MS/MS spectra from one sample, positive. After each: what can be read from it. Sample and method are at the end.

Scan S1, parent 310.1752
small peaks, 0-10%	130.0861 [C6H12NO2+] 150.0550 [C8H8NO2+] 166.0725 167.1179 [C9H15N2O+] 171.0223 214.1269
mid-size peaks, 10-50%	84.0809 [C5H10N+] 98.0601 [C5H8NO+] 116.0706 [C5H10NO2+] 126.0549 [C6H8NO2+] 195.1127 [C10H15N2O2+] 310.1758 [C15H24N3O4+ (precursor)]
big peaks, 50-100%	70.0654 [C4H8N+] 213.1233 [C10H17N2O3+]
Best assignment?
[M+H]+ of C15H23N3O4; probably Pro-Pro-Pro, O=C(O)C1CCCN1C(=O)C1CCCN1C(=O)C1CCCN1 or a near isomer. Class: Polypeptides. Confidence 0.78. Retention time: 0.4 min.
Structure candidates for C15H23N3O4 [M+H]+, most likely first: Pro-Pro-Pro, O=C(O)C1CCCN1C(=O)C1CCCN1C(=O)C1CCCN1, p=0.78; something else, p=0.22

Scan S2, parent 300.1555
small peaks, 0-10%	56.0499 [C3H6N+] 100.0757 [C5H10NO+] 117.0742 121.0648 130.0863 153.1022 [C8H13N2O+] 282.1340
mid-size peaks, 10-50%	70.0654 [C4H8N+] 84.0444 [C4H6NO+] 84.0809 [C5H10N+] 113.0709 [C5H9N2O+] 141.0657 [C6H9N2O2+] 157.0971 [C7H13N2O2+] 173.0921 [C7H13N2O3+] 185.0923 [C8H13N2O3+] 256.1290 [C11H18N3O4+]
big peaks, 50-100%	116.0706 [C5H10NO2+] 199.1077 [C9H15N2O3+]
Best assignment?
Likely formula C13H21N3O5 ([M+H]+, ion C13H22N3O5+). Confidence 0.85. Retention time: 0.4 min.
Structure candidates, most likely first: Thr-Thr-Pro, CC(O)C(N)C(=O)NC(C(=O)N1CCCC1C(=O)O)C(C)O as [M+H-H2O]+, p=0.15; CC=C(N)C(=O)NC(C(=O)N1CCCC1C(=O)O)C(C)O as [M+H]+ (in silico), p=0.04; something else, p=0.81

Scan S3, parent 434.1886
small peaks, 0-10%	58.0655 [C3H8N+] 70.0654 [C4H8N+] 84.0809 [C5H10N+] 110.0964 [C7H12N+] 112.0392 [C5H6NO2+] 112.1120 [C7H14N+] 129.1385 [C7H17N2+] 151.0865 [C8H11N2O+] 159.0587 [C6H11N2OS+] 183.1128 [C9H15N2O2+] 235.0568 240.1707 [C12H22N3O2+] 257.1970 [C12H25N4O2+] 266.0987 [C9H20N3O2S2+] 272.1424 [C12H22N3O2S+] 289.1690 [C12H25N4O2S+] 304.1141 [C12H22N3O2S2+] 306.1300 [C12H24N3O2S2+] 374.1681 [C15H28N5O2S2+] 392.1781 [C15H30N5O3S2+] 416.1785 [C17H30N5O3S2+] 417.1618 [C17H29N4O4S2+]
mid-size peaks, 10-50%	72.0810 [C4H10N+] 127.0865 [C6H11N2O+] 169.0971 [C8H13N2O2+] 201.0691 323.1564 [C12H27N4O2S2+]
big peaks, 50-100%	434.1887 [C17H32N5O4S2+ (precursor)]
Which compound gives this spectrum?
Likely formula C17H31N5O4S2 ([M+H]+, ion C17H32N5O4S2+). Confidence 0.87. Retention time: 0.4 min.

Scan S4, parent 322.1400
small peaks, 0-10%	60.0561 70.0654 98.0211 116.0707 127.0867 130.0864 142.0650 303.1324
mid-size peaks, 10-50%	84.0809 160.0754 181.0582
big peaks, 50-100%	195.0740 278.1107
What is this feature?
By mass alone: 130.0864 C6H12NO2+, 84.0809 C5H10N+. Formula: undetermined. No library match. Retention time: 0.4 min.

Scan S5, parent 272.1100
small peaks, 0-10%	111.0440 [C6H7O2+] 139.0387 [C7H7O3+] 152.0704 [C8H10NO2+] 166.0865 [C9H12NO2+] 226.1197
mid-size peaks, 10-50%	56.0499 [C3H6N+] 70.0654 [C4H8N+] 81.0336 [C5H5O+] 98.0965 [C6H12N+] 110.0601 [C6H8NO+] 112.0872 126.0552 [C6H8NO2+] 127.0391 [C6H7O3+] 128.0703 [C6H10NO2+] 130.0863 [C6H12NO2+] 141.0654 153.0658 171.0762 175.1190 179.1180 182.0811 [C9H12NO3+] 208.0975 225.1589 227.1392 254.1024 255.0955
big peaks, 50-100%	84.0810 [C5H10N+] 272.1096 [C10H19NNaO6+ (precursor)]
What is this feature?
Tentative composition C10H19NNaO6+. Another ion of the same compound would help confirm this. Confidence 0.84. Retention time: 0.4 min.

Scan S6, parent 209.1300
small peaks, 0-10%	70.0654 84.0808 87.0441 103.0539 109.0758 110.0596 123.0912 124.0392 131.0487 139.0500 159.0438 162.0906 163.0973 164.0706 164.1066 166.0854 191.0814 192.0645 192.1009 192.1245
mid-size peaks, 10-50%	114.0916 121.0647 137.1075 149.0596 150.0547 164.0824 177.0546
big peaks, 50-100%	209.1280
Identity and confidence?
By mass alone: 139.0500 C6H7N2O2+, 137.1075 C8H13N2+, 124.0392 C6H6NO2+, 121.0647 C8H9O+, 114.0916 C6H12NO+, 109.0758 C6H9N2+, 103.0539 C8H7+, 87.0441 C4H7O2+, 84.0808 C5H10N+, 70.0654 C4H8N+. Formula: undetermined. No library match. Retention time: 0.4 min.

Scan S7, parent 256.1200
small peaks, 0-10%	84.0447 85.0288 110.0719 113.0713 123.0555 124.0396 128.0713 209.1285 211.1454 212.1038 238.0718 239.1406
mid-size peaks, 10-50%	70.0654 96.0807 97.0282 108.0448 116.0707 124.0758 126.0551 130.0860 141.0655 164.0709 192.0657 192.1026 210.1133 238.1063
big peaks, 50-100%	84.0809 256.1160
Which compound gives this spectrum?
By mass alone: 128.0713 C6H10NO2+, 126.0551 C6H8NO2+, 124.0758 C7H10NO+, 124.0396 C6H6NO2+, 123.0555 C6H7N2O+, 116.0707 C5H10NO2+, 113.0713 C5H9N2O+, 108.0448 C6H6NO+, 96.0807 C6H10N+, 85.0288 C4H5O2+, 84.0809 C5H10N+, 84.0447 C4H6NO+, 70.0654 C4H8N+. Formula: undetermined. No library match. Retention time: 0.4 min.

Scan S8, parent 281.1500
small peaks, 0-10%	70.0654 [C4H8N+] 74.0601 85.0647 [C5H9O+] 86.0964 [C5H12N+] 96.0444 [C5H6NO+] 107.0488 110.0598 [C6H8NO+] 123.0917 [C7H11N2+] 136.0613 [C4H10NO4+] 136.0752 [C8H10NO+] 140.1068 [C8H14NO+] 151.1227 [C9H15N2+] 152.0704 [C8H10NO2+] 160.0756 186.1118 [C9H16NO3+] 194.0800 235.1439 235.1799 263.1386 [C14H19N2O3+]
mid-size peaks, 10-50%	130.0863 [C6H12NO2+] 150.0776
big peaks, 50-100%	84.0809 [C5H10N+] 281.1487 [C14H21N2O4+ (precursor)]
Identity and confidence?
Tentative composition C14H21N2O4+. Confidence 0.57. Retention time: 0.4 min.

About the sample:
Organism: Homo sapiens
Acquired on: Q Exactive
Run details: method: C18 reverse phase, positive mode, Q Exactive; material: stool; treatment: sleep restriction/sleep loss; time: visit 1; extract: ethanol-water (9:1)
Study: ONR Primary - Stool
Tags: metabolomics, GNPS, Humans, Sleep
Repository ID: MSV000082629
